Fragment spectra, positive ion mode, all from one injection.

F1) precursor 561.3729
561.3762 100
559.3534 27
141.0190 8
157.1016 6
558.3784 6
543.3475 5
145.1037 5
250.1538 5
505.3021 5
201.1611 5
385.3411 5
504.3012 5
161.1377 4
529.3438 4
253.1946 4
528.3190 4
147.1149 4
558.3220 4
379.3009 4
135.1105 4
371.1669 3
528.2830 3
Best ion formula, uncertain: C33H53O7+. A better scan would help confirm this. RT = 6.0 min

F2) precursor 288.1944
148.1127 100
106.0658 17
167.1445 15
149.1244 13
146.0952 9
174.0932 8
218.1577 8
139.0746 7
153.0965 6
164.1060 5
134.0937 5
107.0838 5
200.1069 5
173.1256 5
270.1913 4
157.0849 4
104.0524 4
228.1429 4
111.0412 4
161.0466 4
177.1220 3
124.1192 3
Best ion formula, uncertain: C18H26NO2+. Estimated probability 0.53. RT = 6.1 min.
Annotated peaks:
  106.0658 C7H8N+
  107.0838 C8H11+
  139.0746 C8H11O2+
  146.0952 C10H12N+
  148.1127 C10H14N+
  164.1060 C10H14NO+
  200.1069 C13H14NO+

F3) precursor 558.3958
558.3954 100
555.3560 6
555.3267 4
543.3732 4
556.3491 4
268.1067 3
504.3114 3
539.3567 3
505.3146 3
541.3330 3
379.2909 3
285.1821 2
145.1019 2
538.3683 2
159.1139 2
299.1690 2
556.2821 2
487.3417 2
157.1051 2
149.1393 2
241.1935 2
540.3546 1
By mass alone: 149.1393 C5H17N4O+, 145.1019 C11H13+. RT = 6.1 min

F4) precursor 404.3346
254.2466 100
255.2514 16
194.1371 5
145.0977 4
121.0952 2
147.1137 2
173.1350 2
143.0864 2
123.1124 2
Formula candidates: C22H46NO5+, score 0.45. RT = 6.1 min

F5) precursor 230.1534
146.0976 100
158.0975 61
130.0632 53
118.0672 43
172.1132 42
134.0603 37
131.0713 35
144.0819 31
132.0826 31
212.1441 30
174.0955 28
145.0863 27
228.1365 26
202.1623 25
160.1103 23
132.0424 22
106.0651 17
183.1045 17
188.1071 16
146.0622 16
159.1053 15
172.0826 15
Best ion formula, uncertain: C15H20NO+. Estimated probability 0.82. RT = 6.2 min.
Annotated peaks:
  106.0651 C7H8N+
  134.0603 C8H8NO+
  144.0819 C10H10N+
  146.0976 C10H12N+
  158.0975 C11H12N+
  160.1103 C11H14N+
  172.1132 C12H14N+
  188.1071 C12H14NO+
  212.1441 C15H18N+

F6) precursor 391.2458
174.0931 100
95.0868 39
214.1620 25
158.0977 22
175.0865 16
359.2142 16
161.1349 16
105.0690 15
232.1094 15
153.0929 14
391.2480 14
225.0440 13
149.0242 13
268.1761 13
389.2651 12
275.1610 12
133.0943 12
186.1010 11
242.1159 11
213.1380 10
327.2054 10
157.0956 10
By mass alone: 95.0868 C7H11+. RT = 6.3 min

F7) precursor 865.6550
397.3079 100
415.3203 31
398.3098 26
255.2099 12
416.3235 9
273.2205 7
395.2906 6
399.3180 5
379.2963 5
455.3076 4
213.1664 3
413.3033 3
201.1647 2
Best ion formula, uncertain: C54H89O8+. Class: Steroids and steroid derivatives. Estimated probability 0.76. RT = 6.5 min.
Annotated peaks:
  255.2099 C19H27+
  273.2205 C19H29O+
  379.2963 C27H39O+
  395.2906 C27H39O2+
  397.3079 C27H41O2+
  415.3203 C27H43O3+

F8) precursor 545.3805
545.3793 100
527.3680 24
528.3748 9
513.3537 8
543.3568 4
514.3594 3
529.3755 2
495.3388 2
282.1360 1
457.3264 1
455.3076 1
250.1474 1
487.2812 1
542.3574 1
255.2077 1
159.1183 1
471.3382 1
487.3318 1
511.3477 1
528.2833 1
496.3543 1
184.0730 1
Best ion formula, uncertain: C31H54NaO6+. Estimated probability 0.71. RT = 6.5 min.
Annotated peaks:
  513.3537 C30H50NaO5+
  527.3680 C31H52NaO5+
  545.3793 precursor

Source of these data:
Source given for the study: animalia
MS platform: maXis
Preparation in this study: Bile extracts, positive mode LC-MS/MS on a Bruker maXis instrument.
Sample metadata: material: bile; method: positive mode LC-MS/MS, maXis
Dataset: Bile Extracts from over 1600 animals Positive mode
